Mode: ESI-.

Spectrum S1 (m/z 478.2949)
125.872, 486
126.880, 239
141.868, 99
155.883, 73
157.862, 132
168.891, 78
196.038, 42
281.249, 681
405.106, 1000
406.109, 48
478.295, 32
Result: The ion is C23H45NO7P-. Much of the strong signal is not assigned to this ion. The spectrum may be mixed. Eluted at 237 s.

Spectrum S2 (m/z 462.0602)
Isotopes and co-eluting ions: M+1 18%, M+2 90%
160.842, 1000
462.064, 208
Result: Likely inorganic or metal-containing ion. Confidence 0.80. Eluted at 219 s.

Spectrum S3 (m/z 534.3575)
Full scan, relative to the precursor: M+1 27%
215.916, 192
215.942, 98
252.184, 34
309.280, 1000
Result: Tentatively the lipid LPE 22:1 (C27H54NO7P, [M-H]-). Confidence 0.59. Eluted at 263 s.
Peaks: 309.280 C20H37O2-

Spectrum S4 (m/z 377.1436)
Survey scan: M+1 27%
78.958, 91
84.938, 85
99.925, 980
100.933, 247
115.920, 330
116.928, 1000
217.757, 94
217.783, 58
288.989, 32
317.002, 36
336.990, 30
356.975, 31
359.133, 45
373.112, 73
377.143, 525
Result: Likely iron adduct ion: FeC16H32NO3Cl-. Confidence 0.59. Eluted at 231 s.

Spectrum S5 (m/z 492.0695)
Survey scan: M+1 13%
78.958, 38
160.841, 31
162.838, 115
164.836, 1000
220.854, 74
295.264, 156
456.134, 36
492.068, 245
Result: Likely inorganic or metal-containing ion. Confidence 0.80. Eluted at 249 s.

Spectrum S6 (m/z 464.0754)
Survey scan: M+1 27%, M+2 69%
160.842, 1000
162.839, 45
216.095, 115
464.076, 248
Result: Likely inorganic or metal-containing ion. Confidence 0.80. Eluted at 269 s.

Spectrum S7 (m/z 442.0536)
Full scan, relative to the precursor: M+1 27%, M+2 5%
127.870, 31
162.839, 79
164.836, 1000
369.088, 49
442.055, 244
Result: Likely inorganic or metal-containing ion. Confidence 0.80. Eluted at 233 s.

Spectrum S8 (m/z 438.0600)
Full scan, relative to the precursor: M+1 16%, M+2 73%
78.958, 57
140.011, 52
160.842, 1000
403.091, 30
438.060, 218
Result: Likely inorganic or metal-containing ion. Confidence 0.80. Eluted at 252 s.

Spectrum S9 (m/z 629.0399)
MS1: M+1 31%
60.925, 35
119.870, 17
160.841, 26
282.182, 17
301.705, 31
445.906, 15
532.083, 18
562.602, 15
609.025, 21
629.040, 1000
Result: Likely inorganic or metal-containing ion. Confidence 0.65. Eluted at 241 s.

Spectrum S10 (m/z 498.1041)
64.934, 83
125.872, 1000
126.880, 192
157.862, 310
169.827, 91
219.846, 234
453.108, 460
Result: Likely inorganic or metal-containing ion. Confidence 0.80. Eluted at 263 s.

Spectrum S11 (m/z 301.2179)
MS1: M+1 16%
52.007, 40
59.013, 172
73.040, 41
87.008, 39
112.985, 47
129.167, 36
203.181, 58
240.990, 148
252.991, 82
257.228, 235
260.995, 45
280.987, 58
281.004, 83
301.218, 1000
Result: Tentatively the lipid FA 20:5 (C20H30O2, [M-H]-). Eluted at 216 s.

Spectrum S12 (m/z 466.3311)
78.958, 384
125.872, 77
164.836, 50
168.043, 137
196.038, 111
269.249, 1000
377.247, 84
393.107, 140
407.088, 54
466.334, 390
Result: C23H49NO6P-; most likely C23H50NO6P as [M-H]-. No structure assigned. This scan alone may not settle the call. Confidence 0.88. The spectrum may be mixed. Eluted at 241 s.
Peaks: 466.334 C23H49NO6P- precursor | 377.247 C19H38O5P- (loss of C4H11NO) | 269.249 C17H33O2-

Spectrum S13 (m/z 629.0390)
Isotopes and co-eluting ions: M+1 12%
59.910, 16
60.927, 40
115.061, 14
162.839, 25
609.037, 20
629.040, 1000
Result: Likely inorganic or metal-containing ion. Confidence 0.65. Eluted at 278 s.

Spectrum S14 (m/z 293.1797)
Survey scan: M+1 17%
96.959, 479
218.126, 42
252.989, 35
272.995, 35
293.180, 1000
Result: C14H29O4S-; most likely C14H30O4S as [M-H]-. No structure assigned. Eluted at 260 s.

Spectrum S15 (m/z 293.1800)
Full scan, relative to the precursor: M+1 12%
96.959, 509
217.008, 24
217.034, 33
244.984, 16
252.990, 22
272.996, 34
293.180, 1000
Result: C14H29O4S-; most likely C14H30O4S as [M-H]-. No structure assigned. Eluted at 272 s.

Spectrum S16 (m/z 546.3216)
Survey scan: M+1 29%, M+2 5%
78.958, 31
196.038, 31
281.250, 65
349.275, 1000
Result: C27H49NO8P-; most likely C27H50NO8P as [M-H]-. No structure assigned. Likely class: Glycerophospholipids. Confidence 0.97. Eluted at 224 s.
Chance of each structure for C27H50NO8P [M-H]-: CCCCCc1oc(CCCCCCCCCCC(=O)OCC(O)COP(=O)(O)OCCN)c(C)c1C (in silico): 9% | CCCCCc1oc(CCCCCCCCCCC(=O)OC(CO)COP(=O)(O)OCCN)c(C)c1C (in silico): 4% | not listed: 87%
Peaks: 349.275 C22H37O3- | 281.250 C18H33O2-

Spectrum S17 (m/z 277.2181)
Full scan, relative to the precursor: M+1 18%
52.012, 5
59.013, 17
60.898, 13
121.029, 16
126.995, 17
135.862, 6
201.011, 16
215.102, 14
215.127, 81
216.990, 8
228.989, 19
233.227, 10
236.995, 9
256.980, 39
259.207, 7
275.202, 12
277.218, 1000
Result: Ion formula probably C18H29O2-. This scan alone may not settle the call. Eluted at 231 s.

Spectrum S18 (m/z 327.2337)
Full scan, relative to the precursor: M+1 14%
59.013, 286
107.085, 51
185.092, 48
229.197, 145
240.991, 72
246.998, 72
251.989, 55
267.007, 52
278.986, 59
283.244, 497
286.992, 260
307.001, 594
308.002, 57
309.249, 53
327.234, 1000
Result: The ion is C22H31O2-. Eluted at 247 s.

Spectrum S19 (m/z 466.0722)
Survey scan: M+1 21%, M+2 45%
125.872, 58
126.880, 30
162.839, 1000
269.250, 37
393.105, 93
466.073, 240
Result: Likely inorganic or metal-containing ion. Confidence 0.80. Eluted at 268 s.

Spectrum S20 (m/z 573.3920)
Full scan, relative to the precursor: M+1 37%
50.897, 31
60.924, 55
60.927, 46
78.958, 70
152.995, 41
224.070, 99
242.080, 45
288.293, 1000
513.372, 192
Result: Neutral losses: C2H4O2 to 513.372. Candidate ion formulas, none certain: C33H53N2O6-, score 0.61. If right, neutral C33H54N2O6, [M-H]-. Under C33H53N2O6-: peaks explained: 513.372 C31H49N2O4-, 288.293 C17H38NO2-. Eluted at 217 s.

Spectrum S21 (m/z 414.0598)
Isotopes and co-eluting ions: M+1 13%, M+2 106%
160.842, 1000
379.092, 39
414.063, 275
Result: Likely inorganic or metal-containing ion. Confidence 0.80. Eluted at 269 s.

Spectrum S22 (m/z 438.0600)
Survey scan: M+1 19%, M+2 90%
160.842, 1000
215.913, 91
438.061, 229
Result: Likely inorganic or metal-containing ion. This scan alone may not settle the call. Confidence 0.78. Eluted at 229 s.

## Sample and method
Organism or sample type: Danio rerio
Acquired on: Thermo Q Exactive HF-X Orbitrap
Genotype: tango2 mutant
Material: muscle
Method: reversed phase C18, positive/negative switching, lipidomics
Time: 4 weeks
Sample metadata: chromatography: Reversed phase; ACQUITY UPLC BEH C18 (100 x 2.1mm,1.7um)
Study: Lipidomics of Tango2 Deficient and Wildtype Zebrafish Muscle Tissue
